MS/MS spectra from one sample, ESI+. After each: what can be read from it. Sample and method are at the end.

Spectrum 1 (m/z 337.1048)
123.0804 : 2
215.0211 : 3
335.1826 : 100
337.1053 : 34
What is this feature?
Ion formula C18H18NaO5+; adduct and structure open. A better scan would help confirm this. Much of the strong signal is not assigned to this ion. Observed at 260 s.

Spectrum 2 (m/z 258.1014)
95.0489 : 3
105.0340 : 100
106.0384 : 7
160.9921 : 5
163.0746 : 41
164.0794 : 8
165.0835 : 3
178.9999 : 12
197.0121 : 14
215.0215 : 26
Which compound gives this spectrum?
Reads as calcium adduct ion (CaC10H20NO4+). Confidence 0.52. Observed at 268 s.

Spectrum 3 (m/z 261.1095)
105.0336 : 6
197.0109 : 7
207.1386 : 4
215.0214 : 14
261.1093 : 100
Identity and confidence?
Tentative composition C13H18NaO4+. Another ion of the same compound would help confirm this. Observed at 267 s.

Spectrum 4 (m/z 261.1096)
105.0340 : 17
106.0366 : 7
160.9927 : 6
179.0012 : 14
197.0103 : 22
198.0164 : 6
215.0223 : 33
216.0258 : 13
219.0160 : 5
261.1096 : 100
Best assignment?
Tentative composition C13H18NaO4+. Another ion of the same compound would help confirm this. Observed at 273 s.

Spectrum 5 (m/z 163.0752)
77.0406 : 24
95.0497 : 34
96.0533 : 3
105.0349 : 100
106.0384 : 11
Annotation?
Tentative composition C10H11O2+. A better scan would help confirm this. Observed at 267 s.

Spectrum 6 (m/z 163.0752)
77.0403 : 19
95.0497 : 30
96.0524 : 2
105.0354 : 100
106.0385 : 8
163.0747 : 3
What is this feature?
Tentative composition C10H11O2+. This spectrum alone may not be enough to confirm it. Much of the strong signal is not assigned to this ion. Observed at 273 s.

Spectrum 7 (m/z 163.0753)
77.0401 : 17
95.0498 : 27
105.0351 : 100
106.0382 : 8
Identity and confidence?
Tentative composition C10H11O2+. A better scan would help confirm this. Much of the strong signal is not assigned to this ion. Observed at 265 s.

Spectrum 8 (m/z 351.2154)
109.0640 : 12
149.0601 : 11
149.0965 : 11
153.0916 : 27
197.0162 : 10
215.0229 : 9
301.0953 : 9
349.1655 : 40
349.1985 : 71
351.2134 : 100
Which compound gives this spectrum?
Likely formula C20H30O5 ([M+H]+, ion C20H31O5+). Observed at 250 s.

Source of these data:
Organism: Homo sapiens
Acquired on: maXis
Preparation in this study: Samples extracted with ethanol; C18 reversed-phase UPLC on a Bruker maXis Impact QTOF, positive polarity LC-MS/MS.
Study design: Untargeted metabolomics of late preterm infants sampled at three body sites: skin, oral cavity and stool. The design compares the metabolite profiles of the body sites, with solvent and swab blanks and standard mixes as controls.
Method: C18 RP-UPLC maXis Impact positive mode
Clinical group: healthy late preterm infant
Material: oral cavity swab
Accession: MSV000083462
